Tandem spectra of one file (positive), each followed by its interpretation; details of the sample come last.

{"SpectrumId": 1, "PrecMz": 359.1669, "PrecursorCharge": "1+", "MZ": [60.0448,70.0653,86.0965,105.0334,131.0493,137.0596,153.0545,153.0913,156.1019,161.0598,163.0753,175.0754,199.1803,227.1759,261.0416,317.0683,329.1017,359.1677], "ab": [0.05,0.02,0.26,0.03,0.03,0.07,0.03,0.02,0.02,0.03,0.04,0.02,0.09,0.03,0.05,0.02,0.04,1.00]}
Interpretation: Low-mass fragments fit 86.0965 C5H12N+, 70.0653 C4H8N+, 60.0448 C2H6NO+. Commonly read as 86.0965 (leucine or isoleucine immonium), though other structures fit. RT 2.5 min.

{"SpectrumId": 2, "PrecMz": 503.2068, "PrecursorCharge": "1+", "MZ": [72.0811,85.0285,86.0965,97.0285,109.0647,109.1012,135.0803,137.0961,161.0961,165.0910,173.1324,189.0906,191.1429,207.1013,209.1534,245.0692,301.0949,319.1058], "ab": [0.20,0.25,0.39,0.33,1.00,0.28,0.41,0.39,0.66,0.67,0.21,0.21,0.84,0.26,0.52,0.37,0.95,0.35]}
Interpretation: Low-mass fragments fit 173.1324 C13H17+, 109.1012 C8H13+, 86.0965 C5H12N+, 85.0285 C4H5O2+, 72.0811 C4H10N+. Commonly read as 86.0965 (leucine or isoleucine immonium), though other structures fit. RT 2.5 min.

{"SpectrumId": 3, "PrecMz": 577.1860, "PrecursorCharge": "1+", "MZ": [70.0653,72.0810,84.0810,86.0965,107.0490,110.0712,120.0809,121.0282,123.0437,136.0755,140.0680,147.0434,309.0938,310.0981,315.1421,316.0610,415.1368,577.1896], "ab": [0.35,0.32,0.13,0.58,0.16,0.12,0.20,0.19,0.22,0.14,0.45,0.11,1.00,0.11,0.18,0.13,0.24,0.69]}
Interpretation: Low-mass fragments fit 120.0809 C8H10N+, 86.0965 C5H12N+, 84.0810 C5H10N+, 72.0810 C4H10N+, 70.0653 C4H8N+. Commonly read as 120.0809 (phenylalanine immonium), 86.0965 (leucine or isoleucine immonium), 70.0653 (proline immonium), though other structures fit. RT 2.6 min.

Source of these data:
Source: Mus musculus
Instrument: Q Exactive
Preparation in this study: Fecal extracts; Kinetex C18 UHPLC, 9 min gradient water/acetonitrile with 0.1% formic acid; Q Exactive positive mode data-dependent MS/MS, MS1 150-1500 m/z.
Material: feces
Method: C18 UHPLC, Q Exactive, positive mode
Strain: C57BL/6N
Data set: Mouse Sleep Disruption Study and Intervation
